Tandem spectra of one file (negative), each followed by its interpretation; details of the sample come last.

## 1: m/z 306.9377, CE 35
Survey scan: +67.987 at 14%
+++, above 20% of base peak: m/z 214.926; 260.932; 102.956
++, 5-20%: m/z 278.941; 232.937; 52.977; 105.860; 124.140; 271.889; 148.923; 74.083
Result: Likely inorganic or metal-containing ion. Retention 13.5 min.

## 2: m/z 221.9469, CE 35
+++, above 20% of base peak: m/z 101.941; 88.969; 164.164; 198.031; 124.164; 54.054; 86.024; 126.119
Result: Likely inorganic or metal-containing ion. This scan alone may not settle the call. Retention 13.5 min.

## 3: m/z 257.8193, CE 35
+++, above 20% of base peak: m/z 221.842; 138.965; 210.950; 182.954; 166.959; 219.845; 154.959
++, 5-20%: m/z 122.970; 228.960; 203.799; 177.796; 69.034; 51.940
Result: Likely inorganic or metal-containing ion. Retention 13.5 min.

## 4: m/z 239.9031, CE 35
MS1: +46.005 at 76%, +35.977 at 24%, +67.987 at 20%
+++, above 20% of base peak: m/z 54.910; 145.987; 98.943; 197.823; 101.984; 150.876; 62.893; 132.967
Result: Likely inorganic or metal-containing ion. Retention 13.5 min.

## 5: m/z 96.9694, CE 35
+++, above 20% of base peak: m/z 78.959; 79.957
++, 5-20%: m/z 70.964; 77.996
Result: Likely inorganic or metal-containing ion. The spectrum may be mixed. Retention 13.5 min.

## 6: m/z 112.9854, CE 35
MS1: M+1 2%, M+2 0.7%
+++, above 20% of base peak: m/z 68.995 [CF3-]
+, below 5%: m/z 84.990
Result: Tentatively Trifluoroacetic acid, O=C(O)C(F)(F)F (C2HF3O2, [M-H]-). Retention 13.5 min.
Candidates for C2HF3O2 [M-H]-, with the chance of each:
  0.60 Trifluoroacetic acid, O=C(O)C(F)(F)F
  0.40 other

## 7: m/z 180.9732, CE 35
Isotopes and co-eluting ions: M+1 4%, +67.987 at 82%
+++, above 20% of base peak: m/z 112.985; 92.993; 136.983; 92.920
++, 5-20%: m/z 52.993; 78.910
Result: Likely inorganic or metal-containing ion. Retention 13.5 min.

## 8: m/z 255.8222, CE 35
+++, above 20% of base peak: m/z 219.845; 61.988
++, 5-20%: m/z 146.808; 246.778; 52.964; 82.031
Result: Likely inorganic or metal-containing ion. Retention 13.5 min.

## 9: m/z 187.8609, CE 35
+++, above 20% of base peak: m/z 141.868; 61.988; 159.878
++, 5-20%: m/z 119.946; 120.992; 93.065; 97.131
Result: Likely inorganic or metal-containing ion. This scan alone may not settle the call. Retention 13.5 min.

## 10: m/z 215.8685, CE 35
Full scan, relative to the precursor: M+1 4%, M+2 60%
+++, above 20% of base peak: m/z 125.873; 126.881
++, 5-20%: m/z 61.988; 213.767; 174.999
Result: Likely inorganic or metal-containing ion. This scan alone may not settle the call. Retention 13.5 min.

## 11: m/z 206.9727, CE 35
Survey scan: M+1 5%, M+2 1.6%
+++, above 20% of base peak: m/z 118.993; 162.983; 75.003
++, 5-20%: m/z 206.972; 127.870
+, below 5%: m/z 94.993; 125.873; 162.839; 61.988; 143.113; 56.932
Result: Likely inorganic or metal-containing ion. Retention 13.5 min.

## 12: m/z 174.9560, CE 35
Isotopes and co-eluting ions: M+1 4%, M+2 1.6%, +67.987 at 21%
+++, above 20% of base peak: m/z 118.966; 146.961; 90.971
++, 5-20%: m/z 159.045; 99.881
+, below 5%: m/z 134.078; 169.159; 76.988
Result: Reads as calcium adduct ion (CaC3H3O6-). Retention 13.5 min.

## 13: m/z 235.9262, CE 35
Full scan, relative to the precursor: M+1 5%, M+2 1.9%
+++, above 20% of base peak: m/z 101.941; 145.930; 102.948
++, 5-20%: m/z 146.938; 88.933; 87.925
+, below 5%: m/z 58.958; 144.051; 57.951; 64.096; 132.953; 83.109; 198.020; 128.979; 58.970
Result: Likely inorganic or metal-containing ion. Retention 13.5 min.

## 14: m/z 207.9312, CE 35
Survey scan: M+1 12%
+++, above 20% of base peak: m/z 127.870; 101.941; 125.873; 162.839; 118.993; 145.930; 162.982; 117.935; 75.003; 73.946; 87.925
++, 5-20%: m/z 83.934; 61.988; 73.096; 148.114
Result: Likely inorganic or metal-containing ion. Retention 13.5 min.

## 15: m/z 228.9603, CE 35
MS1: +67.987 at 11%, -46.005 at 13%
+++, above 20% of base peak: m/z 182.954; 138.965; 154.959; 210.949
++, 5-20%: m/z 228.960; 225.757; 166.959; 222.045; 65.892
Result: Likely inorganic or metal-containing ion. Retention 13.5 min.

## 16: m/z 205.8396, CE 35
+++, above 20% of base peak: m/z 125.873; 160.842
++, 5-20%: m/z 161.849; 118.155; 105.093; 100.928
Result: Likely inorganic or metal-containing ion. Retention 13.5 min.

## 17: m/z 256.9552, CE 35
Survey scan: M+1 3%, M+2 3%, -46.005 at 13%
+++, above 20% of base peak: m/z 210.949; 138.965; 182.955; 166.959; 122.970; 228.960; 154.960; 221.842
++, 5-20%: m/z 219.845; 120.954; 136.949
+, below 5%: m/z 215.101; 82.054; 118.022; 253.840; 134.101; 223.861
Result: Likely inorganic or metal-containing ion. Retention 13.5 min.

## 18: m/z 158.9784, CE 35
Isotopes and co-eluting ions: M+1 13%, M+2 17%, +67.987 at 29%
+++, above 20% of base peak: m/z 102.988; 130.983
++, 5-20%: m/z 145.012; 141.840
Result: Reads as magnesium adduct ion (MgC3H3O6-). This scan alone may not settle the call. Retention 13.5 min.

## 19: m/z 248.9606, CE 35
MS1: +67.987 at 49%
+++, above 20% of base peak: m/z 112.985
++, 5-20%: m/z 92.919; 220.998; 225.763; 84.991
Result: Likely inorganic or metal-containing ion. Retention 13.5 min.

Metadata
Sample origin: Vibrio cholerae
Acquired on: Thermo Fusion Orbitrap
Strain: N16961 background
Method: rp neg
Material: bacterial cells
Sample: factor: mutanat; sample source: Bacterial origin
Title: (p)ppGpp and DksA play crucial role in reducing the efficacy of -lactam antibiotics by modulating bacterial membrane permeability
